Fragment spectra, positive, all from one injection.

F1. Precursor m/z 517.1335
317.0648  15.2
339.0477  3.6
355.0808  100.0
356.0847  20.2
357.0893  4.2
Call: Ion formula probably C25H25O12+. Estimated probability 0.67. Eluted at 217 s.
Possible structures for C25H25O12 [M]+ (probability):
- COc1cc(-c2[o+]c3cc(O)cc4c3c(c2OC2OC(CO)C(O)C(O)C2O)C=CO4)cc(OC)c1O 40%
- not listed 60%
Annotated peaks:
- 355.0808 = C19H15O7+
- 317.0648 = C16H13O7+

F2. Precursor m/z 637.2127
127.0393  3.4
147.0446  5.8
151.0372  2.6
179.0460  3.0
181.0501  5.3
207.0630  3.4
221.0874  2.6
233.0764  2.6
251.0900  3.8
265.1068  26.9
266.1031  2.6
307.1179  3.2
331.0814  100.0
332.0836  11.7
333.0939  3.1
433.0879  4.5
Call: Ion formula probably C30H37O15+. Estimated probability 0.60. Eluted at 258 s.
Possible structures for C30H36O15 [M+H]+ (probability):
- malvidin 3-O-rutinoside, COc1cc(-c2oc3cc(=O)cc(O)c-3cc2OC2OC(COC3CC(C)C(O)C(O)C3O)C(O)C(O)C2O)cc(OC)c1O 40%
- not listed 60%
Annotated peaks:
- 331.0814 = C17H15O7+
- 265.1068 = C14H17O5+
- 181.0501 = C9H9O4+
- 147.0446 = C9H7O2+

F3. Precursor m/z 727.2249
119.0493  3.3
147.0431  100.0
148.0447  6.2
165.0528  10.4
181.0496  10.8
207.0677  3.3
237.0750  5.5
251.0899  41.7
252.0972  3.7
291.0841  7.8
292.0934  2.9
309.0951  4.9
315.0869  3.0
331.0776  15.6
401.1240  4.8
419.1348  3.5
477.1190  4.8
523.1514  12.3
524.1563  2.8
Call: Ion C36H39O16+, likely [M+H]+ of C36H38O16; structure open. Estimated probability 0.76. Eluted at 263 s.
Annotated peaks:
- 477.1190 = C26H21O9+
- 401.1240 = C21H21O8+
- 309.0951 = C15H17O7+
- 251.0899 = C13H15O5+
- 237.0750 = C12H13O5+
- 181.0496 = C9H9O4+
- 147.0431 = C9H7O2+

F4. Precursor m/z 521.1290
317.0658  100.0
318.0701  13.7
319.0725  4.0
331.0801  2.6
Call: Ion C24H25O13+, likely [M+H]+ of C24H24O13; structure open. Estimated probability 0.74. Eluted at 223 s.
Annotated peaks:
- 317.0658 = C16H13O7+

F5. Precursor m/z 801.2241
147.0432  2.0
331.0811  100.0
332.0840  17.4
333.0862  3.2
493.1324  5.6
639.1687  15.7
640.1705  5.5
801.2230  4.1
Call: Tentatively COc1cc(-c2[o+]c3cc(O)cc(OC4OC(COC(=O)C=Cc5ccc(O)cc5)C(O)C(O)C4O)c3cc2OC2OC(CO)C(O)C(O)C2O)cc(OC)c1O or a related isomer (C38H41O19, [M]+). Estimated probability 0.50. Eluted at 232 s.
Possible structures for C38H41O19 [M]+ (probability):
- COc1cc(-c2[o+]c3cc(O)cc(OC4OC(CO)C(O)C(O)C4O)c3cc2OC2OC(COC(=O)C=Cc3ccc(O)cc3)C(O)C(O)C2O)cc(OC)c1O 17%
- COc1cc(-c2[o+]c3cc(O)cc(OC4OC(COC(=O)C=Cc5ccc(O)cc5)C(O)C(O)C4O)c3cc2OC2OC(CO)C(O)C(O)C2O)cc(OC)c1O 10%
- not listed 73%
Annotated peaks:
- 801.2230 = C38H41O19+ precursor
- 639.1687 = C32H31O14+
- 493.1324 = C23H25O12+
- 331.0811 = C17H15O7+

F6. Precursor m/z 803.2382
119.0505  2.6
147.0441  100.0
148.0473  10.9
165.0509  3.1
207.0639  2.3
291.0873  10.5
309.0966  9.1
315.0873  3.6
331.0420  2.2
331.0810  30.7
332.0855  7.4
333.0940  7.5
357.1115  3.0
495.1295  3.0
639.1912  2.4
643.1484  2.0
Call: Ion formula probably C38H43O19+. Estimated probability 0.55. Eluted at 252 s.
Annotated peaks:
- 331.0810 = C17H15O7+
- 309.0966 = C15H17O7+
- 291.0873 = C15H15O6+
- 147.0441 = C9H7O2+

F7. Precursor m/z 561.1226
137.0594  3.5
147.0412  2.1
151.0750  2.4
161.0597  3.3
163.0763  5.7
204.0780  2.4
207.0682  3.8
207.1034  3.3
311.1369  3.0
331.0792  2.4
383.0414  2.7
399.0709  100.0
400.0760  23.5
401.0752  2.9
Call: Ion C26H25O14+, likely [M+H]+ of C26H24O14; structure open. Estimated probability 0.71. Eluted at 216 s.
Possible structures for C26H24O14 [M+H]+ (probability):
- COc1cc(-c2oc3cc(=O)cc4oc(O)c(C=O)c(c2OC2OC(CO)C(O)C(O)C2O)c43)cc(OC)c1O 43%
- COc1cc(-c2oc3cc(=O)cc4oc(C(=O)O)cc(c2OC2OC(CO)C(O)C(O)C2O)c43)cc(OC)c1O 14%
- not listed 43%
Annotated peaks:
- 399.0709 = C20H15O9+

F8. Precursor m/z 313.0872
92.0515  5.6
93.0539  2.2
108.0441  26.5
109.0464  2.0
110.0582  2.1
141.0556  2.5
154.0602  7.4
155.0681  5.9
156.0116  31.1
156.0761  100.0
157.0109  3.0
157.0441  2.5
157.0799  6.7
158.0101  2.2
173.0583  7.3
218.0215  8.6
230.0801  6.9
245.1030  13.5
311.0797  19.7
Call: [M+H]+ of C12H14N4O4S; best candidate, uncertain: Sulfadimethoxine, COc1cc(NS(=O)(=O)c2ccc(N)cc2)nc(OC)n1. The selected precursor is its M+2 isotope peak. Estimated probability 0.60. Eluted at 260 s.

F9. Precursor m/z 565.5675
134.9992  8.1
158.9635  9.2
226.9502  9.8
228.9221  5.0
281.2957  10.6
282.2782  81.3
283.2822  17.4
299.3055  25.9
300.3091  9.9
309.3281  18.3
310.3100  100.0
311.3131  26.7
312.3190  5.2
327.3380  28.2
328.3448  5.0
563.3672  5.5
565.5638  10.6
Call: Likely N-[2-(hexadecanoylamino)ethyl]octadecanamide, CCCCCCCCCCCCCCCCCC(=O)NCCNC(=O)CCCCCCCCCCCCCCC or a close isomer (C36H72N2O2, [M+H]+). Estimated probability 0.72. Eluted at 784 s.
Possible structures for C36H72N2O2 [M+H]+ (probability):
- N-[2-(hexadecanoylamino)ethyl]octadecanamide, CCCCCCCCCCCCCCCCCC(=O)NCCNC(=O)CCCCCCCCCCCCCCC 72%
- not listed 28%
Annotated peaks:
- 565.5638 = C36H73N2O2+ precursor
- 327.3380 = C20H43N2O+
- 310.3100 = C20H40NO+
- 299.3055 = C18H39N2O+
- 282.2782 = C18H36NO+
- 281.2957 = C18H37N2+

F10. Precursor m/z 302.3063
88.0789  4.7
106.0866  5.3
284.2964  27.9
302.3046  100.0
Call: The ion is C18H40NO2+. This scan alone may not settle the call. Eluted at 385 s.

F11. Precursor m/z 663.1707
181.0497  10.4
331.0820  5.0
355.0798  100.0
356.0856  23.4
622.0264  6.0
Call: Ion formula probably C34H31O14+. Estimated probability 0.64. Eluted at 249 s.
Possible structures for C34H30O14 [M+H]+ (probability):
- COc1cc(-c2oc3cc(=O)cc4occc(c2OC2OC(COC(=O)C=Cc5ccc(O)cc5)C(O)C(O)C2O)c43)cc(OC)c1O 35%
- not listed 65%
Annotated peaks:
- 355.0798 = C19H15O7+
- 331.0820 = C17H15O7+
- 181.0497 = C9H9O4+

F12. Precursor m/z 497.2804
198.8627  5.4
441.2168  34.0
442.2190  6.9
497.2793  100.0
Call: Ion C28H43NaO4P+, likely [M+Na]+ of C28H43O4P; structure open. Another ion of the same compound would help confirm this. Estimated probability 0.83. Eluted at 494 s.
Annotated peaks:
- 497.2793 = C28H43NaO4P+ precursor
- 441.2168 = C24H35NaO4P+ (C4H8 lost)

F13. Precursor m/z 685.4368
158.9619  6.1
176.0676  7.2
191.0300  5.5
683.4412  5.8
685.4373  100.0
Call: Reads as siloxane background ion. This scan alone may not settle the call. Estimated probability 0.87. Eluted at 738 s.

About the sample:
Source given for the study: food fermentation metagenome
Acquired on: maXis
Preparation in this study: Standard ethanol extraction; C18 reversed-phase UHPLC, Bruker maXis Impact QTOF, positive polarity LC-MS/MS.
Food category: Wine_table_red
Material: barefoot merlot
Method: C18 RP-UHPLC, positive polarity, maXis Impact
Extract: ethanol
Title: GFOP - Food - Plate18 fermentedLQ
